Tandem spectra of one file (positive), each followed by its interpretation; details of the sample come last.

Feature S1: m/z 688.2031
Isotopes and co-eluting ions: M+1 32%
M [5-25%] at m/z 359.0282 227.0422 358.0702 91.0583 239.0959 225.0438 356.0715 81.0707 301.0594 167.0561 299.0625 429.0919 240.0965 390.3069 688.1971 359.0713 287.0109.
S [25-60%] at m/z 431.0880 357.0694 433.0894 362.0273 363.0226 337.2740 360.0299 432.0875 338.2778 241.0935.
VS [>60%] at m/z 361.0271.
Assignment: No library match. No formula scored well. Low-mass fragments fit 81.0707 C6H9+. tR 11.3 min. CE 25.

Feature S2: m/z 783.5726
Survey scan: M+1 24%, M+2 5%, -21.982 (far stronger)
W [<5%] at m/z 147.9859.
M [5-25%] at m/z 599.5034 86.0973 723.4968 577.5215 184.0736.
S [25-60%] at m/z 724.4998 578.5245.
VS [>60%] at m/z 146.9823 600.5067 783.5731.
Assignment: Likely the lipid PC 34:1 (C42H82NO8P, [M+Na]+). What was isolated is the M+1 isotope of that ion. tR 10.2 min. CE 25.

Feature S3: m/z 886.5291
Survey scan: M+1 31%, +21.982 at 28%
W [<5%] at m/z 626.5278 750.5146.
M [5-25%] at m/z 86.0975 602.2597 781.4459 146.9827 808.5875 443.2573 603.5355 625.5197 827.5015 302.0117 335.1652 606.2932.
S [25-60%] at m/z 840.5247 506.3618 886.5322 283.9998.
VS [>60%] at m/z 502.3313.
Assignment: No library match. No formula scored well. Precursor loses CH2O2 to 840.5247. Low-mass fragments fit 86.0975 C5H12N+. tR 10.5 min. CE 25.

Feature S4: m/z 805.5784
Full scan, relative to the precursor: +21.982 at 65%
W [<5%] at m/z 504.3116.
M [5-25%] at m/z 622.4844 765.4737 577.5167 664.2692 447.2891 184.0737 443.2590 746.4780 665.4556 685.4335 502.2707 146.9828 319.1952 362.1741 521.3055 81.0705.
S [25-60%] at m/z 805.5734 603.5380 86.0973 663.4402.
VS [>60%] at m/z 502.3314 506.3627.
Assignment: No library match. No formula scored well. Low-mass fragments fit 86.0973 C5H12N+, 81.0705 C6H9+. tR 10.5 min. CE 25.

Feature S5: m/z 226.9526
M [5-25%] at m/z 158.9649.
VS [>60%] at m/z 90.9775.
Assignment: Reads as salt cluster ion (C3HO4F3Na3+). tR 9.7 min. CE 25.

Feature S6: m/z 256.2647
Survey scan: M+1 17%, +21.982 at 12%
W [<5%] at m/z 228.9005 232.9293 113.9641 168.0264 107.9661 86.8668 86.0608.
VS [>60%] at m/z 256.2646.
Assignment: Ion formula probably C16H34NO+. Another ion of the same compound would help confirm this. tR 12.0 min. CE 25.

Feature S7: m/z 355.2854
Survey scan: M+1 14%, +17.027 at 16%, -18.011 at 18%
M [5-25%] at m/z 83.0863 [C6H11+] 245.2263 123.1177 [C9H15+] 299.2586 303.0207 253.2539 [C17H33O+] 155.1435 [C10H19O+] 111.1175 [C8H15+] 137.1332 [C10H17+] 308.8998 149.1330 [C11H17+] 107.0865 [C8H11+] 281.2486 277.2165 121.1017 [C9H13+] 133.1022 [C10H13+] 125.1338 [C9H17+] 310.2835 141.1278 [C9H17O+] 114.0741.
S [25-60%] at m/z 91.0583 95.0865 [C7H11+] 109.1018 [C8H13+] 81.0710 [C6H9+] 97.1020 [C7H13+] 263.2386 [C18H31O+ (C3H8O3 lost)].
VS [>60%] at m/z 355.2886 [precursor] 285.0111.
Assignment: Ion formula probably C21H39O4+. tR 10.1 min. CE 25.

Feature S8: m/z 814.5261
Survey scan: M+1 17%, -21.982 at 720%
M [5-25%] at m/z 185.0775 86.0973 [C5H12N+] 186.0782.
S [25-60%] at m/z 814.5217 [precursor].
VS [>60%] at m/z 184.0741 [C5H15NO4P+].
Assignment: Ion formula probably C43H77NO11P+. tR 10.6 min. CE 25.

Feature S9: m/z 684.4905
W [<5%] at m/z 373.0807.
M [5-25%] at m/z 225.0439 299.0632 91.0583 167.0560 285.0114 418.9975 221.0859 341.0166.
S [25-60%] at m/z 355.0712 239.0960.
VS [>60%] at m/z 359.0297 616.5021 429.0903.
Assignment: Reads as siloxane background ion. The spectrum may be mixed. tR 11.6 min. CE 25.

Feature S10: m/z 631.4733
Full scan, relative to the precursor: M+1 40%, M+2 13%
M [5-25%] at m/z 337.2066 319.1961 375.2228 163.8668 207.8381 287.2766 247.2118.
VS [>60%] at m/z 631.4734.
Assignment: The ion is C37H68KO5+. Another ion of the same compound would help confirm this. tR 11.5 min. CE 25.

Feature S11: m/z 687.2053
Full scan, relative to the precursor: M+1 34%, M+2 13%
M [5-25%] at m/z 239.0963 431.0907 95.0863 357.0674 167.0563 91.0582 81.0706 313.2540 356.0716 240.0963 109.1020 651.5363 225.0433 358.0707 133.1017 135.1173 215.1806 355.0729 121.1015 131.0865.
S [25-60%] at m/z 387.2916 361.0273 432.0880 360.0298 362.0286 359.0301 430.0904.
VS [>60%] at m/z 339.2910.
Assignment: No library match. No formula scored well. Low-mass fragments fit 135.1173 C10H15+, 133.1017 C10H13+, 131.0865 C10H11+, 121.1015 C9H13+, 109.1020 C8H13+, 95.0863 C7H11+, 81.0706 C6H9+. tR 11.4 min. CE 25.

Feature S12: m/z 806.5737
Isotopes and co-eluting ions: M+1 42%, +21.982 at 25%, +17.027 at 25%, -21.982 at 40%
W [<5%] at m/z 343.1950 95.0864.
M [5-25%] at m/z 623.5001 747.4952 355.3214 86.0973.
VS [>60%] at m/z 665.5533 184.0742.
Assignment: The ion is C46H81NO8P+. tR 10.8 min. CE 25.

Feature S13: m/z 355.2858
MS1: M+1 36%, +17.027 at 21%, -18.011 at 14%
M [5-25%] at m/z 97.1025 109.1018 83.0864 245.2278 299.2574 263.2383 111.1177 253.2537 285.0110 308.9001 137.1328 123.1178 85.1020 155.1432 90.9776 91.0585 156.9493 175.1492 229.9668 235.2439 127.1125 110.9354 82.9461 232.0664 310.2852.
S [25-60%] at m/z 95.0865 81.0709.
VS [>60%] at m/z 355.2849.
Assignment: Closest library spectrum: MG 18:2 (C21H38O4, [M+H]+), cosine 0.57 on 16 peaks; too weak to name it. Ranked ion formulas (unconfirmed): C21H39O4+ (score 0.76, explains 66%). If right, neutral C21H38O4, [M+H]+. Assuming C21H39O4+: assigned ions: 263.2383 C18H31O+, 253.2537 C17H33O+, 245.2278 C18H29+, 235.2439 C17H31+, 175.1492 C13H19+, 137.1328 C10H17+, 127.1125 C8H15O+, 123.1178 C9H15+, 111.1177 C8H15+, 109.1018 C8H13+, 97.1025 C7H13+, 95.0865 C7H11+, 85.1020 C6H13+, 83.0864 C6H11+, 81.0709 C6H9+. tR 12.2 min. CE 25.

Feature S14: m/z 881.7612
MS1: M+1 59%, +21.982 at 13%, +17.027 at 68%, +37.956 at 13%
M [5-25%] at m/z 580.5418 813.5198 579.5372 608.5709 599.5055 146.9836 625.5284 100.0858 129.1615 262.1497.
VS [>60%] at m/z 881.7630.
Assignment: The ion is C55H102NaO6+. This scan alone may not settle the call. tR 11.2 min. CE 25.

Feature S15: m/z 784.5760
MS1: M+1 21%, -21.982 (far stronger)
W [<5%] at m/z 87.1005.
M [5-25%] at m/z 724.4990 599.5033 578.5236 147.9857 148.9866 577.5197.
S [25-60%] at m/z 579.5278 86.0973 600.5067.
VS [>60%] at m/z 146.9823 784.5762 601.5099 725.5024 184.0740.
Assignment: A weak lead: PC 34:1, C42H82NO8P, [M+Na]+. What was isolated is the M+2 isotope of that ion. tR 10.2 min. CE 25.

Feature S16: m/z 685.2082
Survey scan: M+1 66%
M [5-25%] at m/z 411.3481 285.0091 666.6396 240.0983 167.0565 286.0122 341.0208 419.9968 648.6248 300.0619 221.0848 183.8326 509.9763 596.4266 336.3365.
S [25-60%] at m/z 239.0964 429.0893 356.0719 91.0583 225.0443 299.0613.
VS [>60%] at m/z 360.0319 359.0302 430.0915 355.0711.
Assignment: Reads as siloxane background ion. tR 13.9 min. CE 25.

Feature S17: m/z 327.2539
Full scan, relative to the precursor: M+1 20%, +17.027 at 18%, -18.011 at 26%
M [5-25%] at m/z 295.2280 [C18H31O3+ (CH4O lost)] 217.1953 97.1016 [C7H13+] 83.0868 [C6H11+] 123.1177 [C9H15+] 111.1177 [C8H15+] 129.0556 [C6H9O3+] 235.2070 [C16H27O+ (C3H8O3 lost)] 277.2170 121.1020 [C9H13+] 135.1179 [C10H15+] 127.1125 [C8H15O+] 225.2231 [C15H29O+] 133.1022 [C10H13+] 98.9852 137.1331 [C10H17+] 207.2127 [C15H27+] 99.0812 [C6H11O+] 253.2166 89.0605 161.1332 [C12H17+] 147.1176 [C11H15+] 151.1494 [C11H19+].
S [25-60%] at m/z 95.0865 [C7H11+] 271.2272 81.0707 [C6H9+] 109.1020 [C8H13+].
VS [>60%] at m/z 327.2545 [precursor].
Assignment: The ion is C19H35O4+. This scan alone may not settle the call. tR 9.6 min. CE 25.

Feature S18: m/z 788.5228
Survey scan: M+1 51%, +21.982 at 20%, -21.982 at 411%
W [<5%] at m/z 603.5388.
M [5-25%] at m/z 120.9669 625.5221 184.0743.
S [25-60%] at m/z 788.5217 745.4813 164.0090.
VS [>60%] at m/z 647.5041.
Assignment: Ion formula probably C43H76NNaO8P+. tR 9.9 min. CE 25.

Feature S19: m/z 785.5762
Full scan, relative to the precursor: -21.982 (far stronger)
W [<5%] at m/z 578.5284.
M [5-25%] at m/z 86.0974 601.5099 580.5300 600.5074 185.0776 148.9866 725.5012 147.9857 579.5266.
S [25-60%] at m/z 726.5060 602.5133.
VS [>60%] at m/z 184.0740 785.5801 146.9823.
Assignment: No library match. No formula scored well. Precursor loses C3H9N to 726.5060. Low-mass fragments fit 86.0974 C5H12N+. tR 10.2 min. CE 25.

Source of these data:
Species: Mus musculus
Instrument: Thermo Q Exactive Plus Orbitrap
Study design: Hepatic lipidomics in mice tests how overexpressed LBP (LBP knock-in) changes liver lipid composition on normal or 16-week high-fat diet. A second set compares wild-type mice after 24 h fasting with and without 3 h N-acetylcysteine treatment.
Material: liver
Genotype: LBP overexpression knock-in (LBP KI/KI)
Treatment: high-fat diet
Method: positive mode, reversed phase C18
Time: 16 weeks
Dataset: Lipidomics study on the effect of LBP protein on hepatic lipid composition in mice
